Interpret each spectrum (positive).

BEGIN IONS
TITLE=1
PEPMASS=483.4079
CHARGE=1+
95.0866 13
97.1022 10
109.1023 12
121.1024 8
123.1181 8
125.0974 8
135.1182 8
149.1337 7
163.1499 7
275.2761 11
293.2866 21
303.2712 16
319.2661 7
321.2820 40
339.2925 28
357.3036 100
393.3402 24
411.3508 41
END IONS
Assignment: Low-mass fragments fit 163.1499 C12H19+, 135.1182 C10H15+, 123.1181 C9H15+, 121.1024 C9H13+, 109.1023 C8H13+, 97.1022 C7H13+, 95.0866 C7H11+. Candidate ion formulas, none certain: C29H55O5+ 0.46. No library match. Retention time: 41.5 min.

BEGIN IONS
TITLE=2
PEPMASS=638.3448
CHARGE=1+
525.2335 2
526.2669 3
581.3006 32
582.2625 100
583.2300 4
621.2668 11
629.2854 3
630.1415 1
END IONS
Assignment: Best ion formula, uncertain: C33H54NO7P2+. Another ion of the same compound would help confirm this. Some main peaks are unassigned, so the spectrum may be mixed. Retention time: 42.1 min.

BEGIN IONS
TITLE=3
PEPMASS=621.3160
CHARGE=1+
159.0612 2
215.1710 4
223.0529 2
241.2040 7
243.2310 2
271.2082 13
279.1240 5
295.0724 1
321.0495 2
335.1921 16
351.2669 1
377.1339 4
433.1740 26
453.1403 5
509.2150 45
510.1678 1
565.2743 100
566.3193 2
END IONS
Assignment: Ion formula C33H51O7P2+; adduct and structure open. A better scan would help confirm this. Some main peaks are unassigned, so the spectrum may be mixed. Retention time: 42.1 min.

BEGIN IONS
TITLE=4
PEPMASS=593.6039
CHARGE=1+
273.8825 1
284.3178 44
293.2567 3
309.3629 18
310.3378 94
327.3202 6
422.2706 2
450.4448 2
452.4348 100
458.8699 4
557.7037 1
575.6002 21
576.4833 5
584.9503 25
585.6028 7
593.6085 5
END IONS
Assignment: [M+H]+ of C38H76N2O2; a weak lead is CCCCCCCCCCCCCCCCCC(=O)NCCNC(=O)CCCCCCCCCCCCCCCCC or something close to it. A better scan would help confirm this. Retention time: 42.3 min.
Chance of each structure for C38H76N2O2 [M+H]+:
- 0.61 CCCCCCCCCCCCCCCCCC(=O)NCCNC(=O)CCCCCCCCCCCCCCCCC
- 0.39 none of these

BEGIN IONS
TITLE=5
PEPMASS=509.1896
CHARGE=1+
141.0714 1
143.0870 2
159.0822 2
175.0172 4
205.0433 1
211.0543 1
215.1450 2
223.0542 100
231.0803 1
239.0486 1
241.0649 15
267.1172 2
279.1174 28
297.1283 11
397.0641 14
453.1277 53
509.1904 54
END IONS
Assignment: Likely metal adduct ion. Retention time: 40.8 min.

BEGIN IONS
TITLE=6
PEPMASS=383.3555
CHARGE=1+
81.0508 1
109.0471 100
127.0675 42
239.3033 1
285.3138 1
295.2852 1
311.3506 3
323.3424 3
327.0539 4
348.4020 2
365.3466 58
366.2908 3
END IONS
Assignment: Losses from the precursor: H2O to 365.3466. Ion formula C24H47O3+; adduct and structure open. A better scan would help confirm this. Some main peaks are unassigned, so the spectrum may be mixed. Retention time: 43.6 min.

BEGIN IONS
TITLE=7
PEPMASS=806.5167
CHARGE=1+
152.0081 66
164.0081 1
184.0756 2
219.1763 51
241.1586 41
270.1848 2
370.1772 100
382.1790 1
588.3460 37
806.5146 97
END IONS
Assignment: [M+Na]+ of C48H69N3O6; a weak lead is CC(C)Cc1cc(Cn2c(=O)n(Cc3cc(CC(C)C)c(O)c(C(C)(C)C)c3)c(=O)n(Cc3cc(CC(C)C)c(O)c(C(C)(C)C)c3)c2=O)cc(C(C)(C)C)c1O or something close to it. Retention time: 41.1 min.
Chance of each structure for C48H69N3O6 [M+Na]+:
- 0.30 Irganox 3114, CC(C)(C)c1cc(Cn2c(=O)n(Cc3cc(C(C)(C)C)c(O)c(C(C)(C)C)c3)c(=O)n(Cc3cc(C(C)(C)C)c(O)c(C(C)(C)C)c3)c2=O)cc(C(C)(C)C)c1O
- 0.03 CC(C)Cc1cc(Cn2c(=O)n(Cc3cc(CC(C)C)c(O)c(C(C)(C)C)c3)c(=O)n(Cc3cc(CC(C)C)c(O)c(C(C)(C)C)c3)c2=O)cc(C(C)(C)C)c1O
- 0.67 none of these

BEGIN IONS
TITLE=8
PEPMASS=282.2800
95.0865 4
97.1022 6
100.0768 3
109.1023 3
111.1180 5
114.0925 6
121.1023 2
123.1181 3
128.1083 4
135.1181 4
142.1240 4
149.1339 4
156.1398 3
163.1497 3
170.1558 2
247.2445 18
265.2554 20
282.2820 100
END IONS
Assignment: Losses from the precursor: NH3 to 265.2554, H2O + NH3 to 247.2445. A weak lead: FA 18:1 amide, C18H35NO, [M+H]+. Retention time: 41.7 min.

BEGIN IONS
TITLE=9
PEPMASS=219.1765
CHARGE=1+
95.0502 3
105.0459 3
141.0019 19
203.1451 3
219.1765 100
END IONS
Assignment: Best ion formula, uncertain: C15H23O+. Retention time: 42.5 min.

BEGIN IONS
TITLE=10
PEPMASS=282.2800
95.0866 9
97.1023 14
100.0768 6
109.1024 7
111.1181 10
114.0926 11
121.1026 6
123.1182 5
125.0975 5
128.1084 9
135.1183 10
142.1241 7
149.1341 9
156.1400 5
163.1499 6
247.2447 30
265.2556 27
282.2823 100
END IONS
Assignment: Losses from the precursor: NH3 to 265.2556, H2O + NH3 to 247.2447. A weak lead: FA 18:1 amide, C18H35NO, [M+H]+. Retention time: 42.7 min.

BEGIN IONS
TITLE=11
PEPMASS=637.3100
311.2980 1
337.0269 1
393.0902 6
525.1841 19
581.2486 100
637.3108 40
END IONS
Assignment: Losses from the precursor: C4H8 to 581.2486. Candidate ion formulas, none certain: C29H49O15+ 0.33. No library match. Retention time: 43.2 min.

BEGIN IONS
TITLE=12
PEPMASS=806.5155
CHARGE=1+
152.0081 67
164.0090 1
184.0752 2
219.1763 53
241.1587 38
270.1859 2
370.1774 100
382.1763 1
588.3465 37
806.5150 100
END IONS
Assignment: [M+Na]+ of C48H69N3O6; a weak lead is CC(C)Cc1cc(Cn2c(=O)n(Cc3cc(CC(C)C)c(O)c(C(C)(C)C)c3)c(=O)n(Cc3cc(CC(C)C)c(O)c(C(C)(C)C)c3)c2=O)cc(C(C)(C)C)c1O or something close to it. Class: Benzene and substituted derivatives. Retention time: 43.7 min.
Chance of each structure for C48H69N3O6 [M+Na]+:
- 0.30 Irganox 3114, CC(C)(C)c1cc(Cn2c(=O)n(Cc3cc(C(C)(C)C)c(O)c(C(C)(C)C)c3)c(=O)n(Cc3cc(C(C)(C)C)c(O)c(C(C)(C)C)c3)c2=O)cc(C(C)(C)C)c1O
- 0.03 CC(C)Cc1cc(Cn2c(=O)n(Cc3cc(CC(C)C)c(O)c(C(C)(C)C)c3)c(=O)n(Cc3cc(CC(C)C)c(O)c(C(C)(C)C)c3)c2=O)cc(C(C)(C)C)c1O
- 0.67 none of these

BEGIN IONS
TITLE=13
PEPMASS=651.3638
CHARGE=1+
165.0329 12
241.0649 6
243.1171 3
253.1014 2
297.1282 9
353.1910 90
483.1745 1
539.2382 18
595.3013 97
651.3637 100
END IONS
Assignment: Losses from the precursor: C4H8 to 595.3013. Candidate ion formulas, none certain: C35H57O7P2+ 0.18. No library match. Retention time: 43.6 min.

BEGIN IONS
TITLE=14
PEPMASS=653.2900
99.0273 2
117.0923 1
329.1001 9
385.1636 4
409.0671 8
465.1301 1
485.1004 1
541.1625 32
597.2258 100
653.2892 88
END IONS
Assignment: Losses from the precursor: C4H8 to 597.2258. Candidate ion formulas, none certain: C36H40F3N2O6+ 0.31. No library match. Retention time: 42.4 min.

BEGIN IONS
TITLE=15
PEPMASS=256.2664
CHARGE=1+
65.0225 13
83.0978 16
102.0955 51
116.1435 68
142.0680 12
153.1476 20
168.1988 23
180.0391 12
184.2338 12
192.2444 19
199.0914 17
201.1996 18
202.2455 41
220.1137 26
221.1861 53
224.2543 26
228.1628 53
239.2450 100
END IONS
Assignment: Best ion formula, uncertain: C16H34NO+. A better scan would help confirm this. Some main peaks are unassigned, so the spectrum may be mixed. Retention time: 43.1 min.

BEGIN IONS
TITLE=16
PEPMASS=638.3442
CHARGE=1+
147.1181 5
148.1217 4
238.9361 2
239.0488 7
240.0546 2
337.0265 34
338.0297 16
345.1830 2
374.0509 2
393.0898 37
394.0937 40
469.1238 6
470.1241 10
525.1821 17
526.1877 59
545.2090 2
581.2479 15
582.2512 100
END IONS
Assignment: Best ion formula, uncertain: C33H54NO7P2+. Another ion of the same compound would help confirm this. Some main peaks are unassigned, so the spectrum may be mixed. Retention time: 43.1 min.

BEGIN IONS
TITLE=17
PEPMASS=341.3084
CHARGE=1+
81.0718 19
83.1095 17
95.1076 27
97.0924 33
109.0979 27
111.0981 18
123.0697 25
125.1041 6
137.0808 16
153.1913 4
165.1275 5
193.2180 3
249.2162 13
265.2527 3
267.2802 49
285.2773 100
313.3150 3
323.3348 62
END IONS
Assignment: Ion formula C21H41O3+; adduct and structure open. A better scan would help confirm this. Some main peaks are unassigned, so the spectrum may be mixed. Retention time: 42.9 min.

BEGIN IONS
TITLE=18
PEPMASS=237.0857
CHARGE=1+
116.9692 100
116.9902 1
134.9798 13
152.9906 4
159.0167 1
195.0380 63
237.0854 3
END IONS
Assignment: Probably not a sample metabolite as such: calcium adduct ion, CaC8H21O3S+. Retention time: 43.0 min.

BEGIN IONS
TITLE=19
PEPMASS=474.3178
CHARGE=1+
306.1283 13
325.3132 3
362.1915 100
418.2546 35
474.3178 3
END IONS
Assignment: Losses from the precursor: C4H8 to 418.2546. Best ion formula, uncertain: C28H45NO3P+. Class: Benzene and substituted derivatives. Retention time: 43.6 min.
Chance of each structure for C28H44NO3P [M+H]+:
- 0.18 CC(C)(C)c1ccc(OP(N)(=O)Oc2ccc(C(C)(C)C)cc2C(C)(C)C)c(C(C)(C)C)c1 (in silico)
- 0.82 none of these

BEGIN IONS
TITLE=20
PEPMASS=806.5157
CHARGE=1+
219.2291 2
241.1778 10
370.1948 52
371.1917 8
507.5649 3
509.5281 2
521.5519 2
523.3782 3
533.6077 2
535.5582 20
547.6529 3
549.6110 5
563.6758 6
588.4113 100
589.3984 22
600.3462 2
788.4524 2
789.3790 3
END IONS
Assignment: Likely formula C48H69N3O6 ([M+Na]+, ion C48H69N3NaO6+). Class: Benzene and substituted derivatives. A better scan would help confirm this. Retention time: 42.2 min.
Chance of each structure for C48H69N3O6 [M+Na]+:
- 0.30 Irganox 3114, CC(C)(C)c1cc(Cn2c(=O)n(Cc3cc(C(C)(C)C)c(O)c(C(C)(C)C)c3)c(=O)n(Cc3cc(C(C)(C)C)c(O)c(C(C)(C)C)c3)c2=O)cc(C(C)(C)C)c1O
- 0.70 none of these

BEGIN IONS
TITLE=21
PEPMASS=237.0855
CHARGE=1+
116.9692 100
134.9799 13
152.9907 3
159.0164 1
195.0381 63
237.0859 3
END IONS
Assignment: Probably not a sample metabolite as such: calcium adduct ion, CaC8H21O3S+. Retention time: 40.9 min.

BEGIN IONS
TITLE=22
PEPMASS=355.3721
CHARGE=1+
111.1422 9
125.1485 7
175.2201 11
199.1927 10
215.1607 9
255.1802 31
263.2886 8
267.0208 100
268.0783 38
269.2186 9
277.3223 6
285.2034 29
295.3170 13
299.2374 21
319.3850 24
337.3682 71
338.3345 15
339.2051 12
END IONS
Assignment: Likely siloxane background ion. A better scan would help confirm this. Retention time: 43.3 min.

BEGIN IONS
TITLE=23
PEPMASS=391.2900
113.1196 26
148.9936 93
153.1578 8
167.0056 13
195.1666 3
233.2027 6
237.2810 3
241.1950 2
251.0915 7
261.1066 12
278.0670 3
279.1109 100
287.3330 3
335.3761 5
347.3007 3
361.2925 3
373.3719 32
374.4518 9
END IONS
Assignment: Best ion formula, uncertain: C24H39O4+. A better scan would help confirm this. Some main peaks are unassigned, so the spectrum may be mixed. Retention time: 42.0 min.

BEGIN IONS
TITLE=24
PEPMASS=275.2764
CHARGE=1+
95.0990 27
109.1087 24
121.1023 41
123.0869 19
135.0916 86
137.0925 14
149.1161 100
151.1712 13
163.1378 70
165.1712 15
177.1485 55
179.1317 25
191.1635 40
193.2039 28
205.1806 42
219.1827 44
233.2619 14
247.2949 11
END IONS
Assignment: Ion formula C20H35+; adduct and structure open. A better scan would help confirm this. Some main peaks are unassigned, so the spectrum may be mixed. Retention time: 43.4 min.

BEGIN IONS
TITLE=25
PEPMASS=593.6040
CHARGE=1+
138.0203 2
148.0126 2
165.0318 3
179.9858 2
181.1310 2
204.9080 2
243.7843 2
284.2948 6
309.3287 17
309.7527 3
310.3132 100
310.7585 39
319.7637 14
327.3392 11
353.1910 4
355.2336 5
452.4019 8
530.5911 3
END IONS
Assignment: [M+H]+ of C38H76N2O2; a weak lead is CCCCCCCCCCCCCCCCCC(=O)NCCNC(=O)CCCCCCCCCCCCCCCCC or something close to it. Retention time: 41.3 min.
Chance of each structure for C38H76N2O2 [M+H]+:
- 0.66 CCCCCCCCCCCCCCCCCC(=O)NCCNC(=O)CCCCCCCCCCCCCCCCC
- 0.34 none of these

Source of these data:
Sample origin: Mus musculus
Mass spectrometer: LTQ Orbitrap Velos
Preparation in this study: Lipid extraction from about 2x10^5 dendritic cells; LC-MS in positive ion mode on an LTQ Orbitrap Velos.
Time: 0 h
Treatment: untreated
Method: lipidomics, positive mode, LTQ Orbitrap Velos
Material: dendritic cells
Dataset: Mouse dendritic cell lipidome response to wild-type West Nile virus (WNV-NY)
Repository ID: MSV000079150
